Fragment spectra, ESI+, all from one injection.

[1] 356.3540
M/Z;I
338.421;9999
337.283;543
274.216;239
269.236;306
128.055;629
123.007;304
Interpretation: Ion formula probably C22H46NO2+. Much of the strong signal is not assigned to this ion. RT 25.1 min.

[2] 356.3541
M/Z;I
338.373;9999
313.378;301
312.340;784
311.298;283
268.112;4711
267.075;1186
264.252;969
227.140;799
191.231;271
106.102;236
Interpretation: Ion formula probably C22H46NO2+. Much of the strong signal is not assigned to this ion. RT 25.2 min.

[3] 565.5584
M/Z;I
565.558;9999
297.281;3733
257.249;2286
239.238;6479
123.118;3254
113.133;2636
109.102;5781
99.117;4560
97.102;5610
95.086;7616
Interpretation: Formula candidates: C37H73O3+ (score 0.80, explains 91%). If right, neutral C37H72O3, [M+H]+. Under C37H73O3+: fragment formulas: 297.281 C19H37O2+, 257.249 C16H33O2+, 239.238 C16H31O+, 123.118 C9H15+, 113.133 C8H17+, 109.102 C8H13+, 99.117 C7H15+, 97.102 C7H13+, 95.086 C7H11+. RT 25.3 min.

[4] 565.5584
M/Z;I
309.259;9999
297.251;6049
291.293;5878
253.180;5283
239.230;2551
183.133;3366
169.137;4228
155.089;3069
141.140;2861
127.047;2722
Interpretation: Ion formula probably C37H73O3+. This ion alone may not settle the call. Much of the strong signal is not assigned to this ion. RT 25.3 min.

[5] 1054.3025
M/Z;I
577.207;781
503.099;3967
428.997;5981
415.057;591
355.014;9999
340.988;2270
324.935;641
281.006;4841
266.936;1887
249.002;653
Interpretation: Reads as siloxane background ion. A better scan would help confirm this. RT 25.3 min.

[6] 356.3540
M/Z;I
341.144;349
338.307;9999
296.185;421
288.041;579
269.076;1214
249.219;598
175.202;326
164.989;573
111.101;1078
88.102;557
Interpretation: Ion formula probably C22H46NO2+. Much of the strong signal is not assigned to this ion. RT 25.4 min.

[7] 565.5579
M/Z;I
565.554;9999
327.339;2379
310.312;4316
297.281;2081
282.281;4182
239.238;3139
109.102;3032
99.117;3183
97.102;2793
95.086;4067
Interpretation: Small ions: 109.102 C8H13+, 99.117 C7H15+, 97.102 C7H13+, 95.086 C7H11+. RT 25.4 min.

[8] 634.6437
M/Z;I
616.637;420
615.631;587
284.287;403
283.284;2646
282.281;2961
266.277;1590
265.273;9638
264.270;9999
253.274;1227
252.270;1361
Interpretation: Reads as inorganic or metal-containing ion. A better scan would help confirm this. RT 25.5 min.

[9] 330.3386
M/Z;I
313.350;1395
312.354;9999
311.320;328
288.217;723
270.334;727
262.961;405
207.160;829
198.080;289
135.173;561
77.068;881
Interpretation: Ion formula probably C20H44NO2+. A better scan would help confirm this. Much of the strong signal is not assigned to this ion. RT 25.5 min.

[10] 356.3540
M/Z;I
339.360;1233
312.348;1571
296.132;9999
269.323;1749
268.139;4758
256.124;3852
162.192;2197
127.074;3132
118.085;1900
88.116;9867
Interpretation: Ion formula C22H46NO2+; adduct and structure open. Much of the strong signal is not assigned to this ion. RT 25.6 min.

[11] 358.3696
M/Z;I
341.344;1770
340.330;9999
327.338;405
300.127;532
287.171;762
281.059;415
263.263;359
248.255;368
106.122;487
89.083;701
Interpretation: Ion formula C22H48NO2+; adduct and structure open. RT 25.6 min.

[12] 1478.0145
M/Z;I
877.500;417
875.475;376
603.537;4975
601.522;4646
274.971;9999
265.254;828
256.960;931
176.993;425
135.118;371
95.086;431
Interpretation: Tentatively the lipid CL 72:5 (C81H148O17P2, [M+Na]+). RT 25.6 min.
Peak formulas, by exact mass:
  274.971 C3H10NaO9P2+
  265.254 C18H33O+
  256.960 C3H8NaO8P2+
  176.993 C3H7NaO5P+
  95.086 C7H11+

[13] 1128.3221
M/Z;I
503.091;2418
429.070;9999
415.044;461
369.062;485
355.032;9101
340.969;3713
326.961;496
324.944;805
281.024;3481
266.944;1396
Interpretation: Reads as siloxane background ion. A better scan would help confirm this. RT 25.7 min.

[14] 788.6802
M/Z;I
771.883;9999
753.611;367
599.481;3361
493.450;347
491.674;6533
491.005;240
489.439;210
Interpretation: Ion formula C49H90NO6+; adduct and structure open. A better scan would help confirm this. Much of the strong signal is not assigned to this ion. RT 25.7 min.

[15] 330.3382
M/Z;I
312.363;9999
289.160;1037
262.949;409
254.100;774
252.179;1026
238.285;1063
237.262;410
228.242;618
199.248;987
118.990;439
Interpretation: Ion formula probably C20H44NO2+. Much of the strong signal is not assigned to this ion. RT 25.7 min.

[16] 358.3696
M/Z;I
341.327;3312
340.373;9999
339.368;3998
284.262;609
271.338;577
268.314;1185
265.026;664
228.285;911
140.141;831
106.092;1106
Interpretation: Ion formula probably C22H48NO2+. RT 25.8 min.

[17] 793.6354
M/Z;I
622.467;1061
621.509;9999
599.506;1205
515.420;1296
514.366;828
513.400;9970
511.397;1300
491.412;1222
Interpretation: Ion formula C49H86NaO6+; adduct and structure open. A better scan would help confirm this. RT 25.8 min.

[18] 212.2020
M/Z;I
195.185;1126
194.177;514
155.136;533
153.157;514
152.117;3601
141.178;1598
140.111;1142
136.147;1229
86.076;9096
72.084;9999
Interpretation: Ion formula probably C13H26NO+. A better scan would help confirm this. Much of the strong signal is not assigned to this ion. RT 25.8 min.

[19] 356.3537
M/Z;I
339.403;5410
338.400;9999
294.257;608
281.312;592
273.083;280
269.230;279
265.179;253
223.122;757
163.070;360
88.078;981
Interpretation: Ion formula probably C22H46NO2+. Much of the strong signal is not assigned to this ion. RT 25.9 min.

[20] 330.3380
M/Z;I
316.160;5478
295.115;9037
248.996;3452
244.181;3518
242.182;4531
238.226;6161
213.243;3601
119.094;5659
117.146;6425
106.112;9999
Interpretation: Ion formula C20H44NO2+; adduct and structure open. A better scan would help confirm this. Much of the strong signal is not assigned to this ion. RT 25.9 min.

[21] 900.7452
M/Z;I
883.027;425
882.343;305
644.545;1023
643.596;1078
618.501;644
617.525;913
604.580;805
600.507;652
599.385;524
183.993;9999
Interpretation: Ion formula probably C52H103NO8P+. A better scan would help confirm this. RT 25.9 min.
Peak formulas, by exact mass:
  183.993 C7H5O4P+•

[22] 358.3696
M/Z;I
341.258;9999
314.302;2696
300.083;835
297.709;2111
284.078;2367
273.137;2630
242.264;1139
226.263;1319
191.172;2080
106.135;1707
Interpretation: Ion formula probably C22H48NO2+. RT 25.9 min.

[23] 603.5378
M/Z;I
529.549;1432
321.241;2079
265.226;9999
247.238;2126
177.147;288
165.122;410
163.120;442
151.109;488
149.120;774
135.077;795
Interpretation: Ion formula probably C39H71O4+. Much of the strong signal is not assigned to this ion. RT 25.9 min.

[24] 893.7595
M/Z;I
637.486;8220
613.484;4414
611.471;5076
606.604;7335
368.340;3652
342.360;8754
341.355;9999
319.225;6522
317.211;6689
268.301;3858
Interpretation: Ion formula probably C53H101N2O8+. This ion alone may not settle the call. RT 25.9 min.

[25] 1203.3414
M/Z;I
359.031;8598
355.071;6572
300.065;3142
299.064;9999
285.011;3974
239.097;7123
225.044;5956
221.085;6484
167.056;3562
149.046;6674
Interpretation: Small ions: 149.046 C5H9O5+. RT 26.0 min.

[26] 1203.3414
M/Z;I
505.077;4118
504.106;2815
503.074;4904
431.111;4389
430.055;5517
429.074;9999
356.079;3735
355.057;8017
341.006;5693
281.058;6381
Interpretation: Reads as siloxane background ion. A better scan would help confirm this. RT 26.0 min.

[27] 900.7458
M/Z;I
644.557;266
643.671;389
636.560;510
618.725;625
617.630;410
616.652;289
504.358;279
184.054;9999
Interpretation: [M+H]+ of PC 44:1, C52H102NO8P. A better scan would help confirm this. RT 26.0 min.
Peak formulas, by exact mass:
  636.560 C39H74NO5+

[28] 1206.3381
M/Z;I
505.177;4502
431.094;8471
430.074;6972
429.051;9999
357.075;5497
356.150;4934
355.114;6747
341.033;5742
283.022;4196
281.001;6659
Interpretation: Reads as siloxane background ion. A better scan would help confirm this. RT 26.0 min.

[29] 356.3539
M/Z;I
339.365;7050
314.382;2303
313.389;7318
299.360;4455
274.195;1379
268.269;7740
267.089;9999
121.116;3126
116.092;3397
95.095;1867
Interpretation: Ion formula probably C22H46NO2+. Much of the strong signal is not assigned to this ion. RT 26.0 min.

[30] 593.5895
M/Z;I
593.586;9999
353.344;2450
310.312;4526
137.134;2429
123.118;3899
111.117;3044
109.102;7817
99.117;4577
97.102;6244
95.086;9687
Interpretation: Formula candidates: C39H77O3+ (score 0.79, explains 87%). If right, neutral C39H76O3, [M+H]+. Under C39H77O3+: assigned ions: 353.344 C23H45O2+, 137.134 C10H17+, 123.118 C9H15+, 111.117 C8H15+, 109.102 C8H13+, 99.117 C7H15+, 97.102 C7H13+, 95.086 C7H11+. RT 26.1 min.

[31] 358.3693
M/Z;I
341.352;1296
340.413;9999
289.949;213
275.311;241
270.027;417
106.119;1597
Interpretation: Ion formula probably C22H48NO2+. A better scan would help confirm this. Much of the strong signal is not assigned to this ion. RT 26.1 min.

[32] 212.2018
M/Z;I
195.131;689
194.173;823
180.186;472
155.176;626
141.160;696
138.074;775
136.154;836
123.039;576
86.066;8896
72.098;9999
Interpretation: Ion formula probably C13H26NO+. A better scan would help confirm this. Much of the strong signal is not assigned to this ion. RT 26.1 min.

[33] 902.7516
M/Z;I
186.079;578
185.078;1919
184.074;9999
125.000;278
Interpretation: Tentatively the lipid PC 44:1 (C52H102NO8P, [M+H]+). The selected precursor is its M+2 isotope peak. RT 26.1 min.

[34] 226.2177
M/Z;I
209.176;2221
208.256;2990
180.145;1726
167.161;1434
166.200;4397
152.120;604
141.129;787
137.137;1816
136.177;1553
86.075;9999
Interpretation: Ion formula probably C14H28NO+. A better scan would help confirm this. Much of the strong signal is not assigned to this ion. RT 26.1 min.

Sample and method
Organism or sample type: Homo sapiens
Acquired on: LTQ Orbitrap Velos
Treatment: viral protein NSP13 plasmid
Material: cells
Strain: HEK293T
Time: 48 h
Data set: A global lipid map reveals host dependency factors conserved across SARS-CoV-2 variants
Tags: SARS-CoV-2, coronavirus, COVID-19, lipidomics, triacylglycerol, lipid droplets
